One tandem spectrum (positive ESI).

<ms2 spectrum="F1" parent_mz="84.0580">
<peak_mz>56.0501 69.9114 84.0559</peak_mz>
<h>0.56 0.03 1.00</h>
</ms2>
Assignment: Tentative composition C3H6N3+. RT 470 s.

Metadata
Acquired on: Q Exactive Plus
Run details: state: OK; setting: city: Mustang; material: backyard soil; extract: methanol/dichloromethane/ethyl acetate/acetonitrile 1:1:1:1; method: C18 reverse phase, positive mode, Q Exactive Plus
Dataset: Universtiy of Oklahoma USA soils 2019
Tags: soil, citizen science
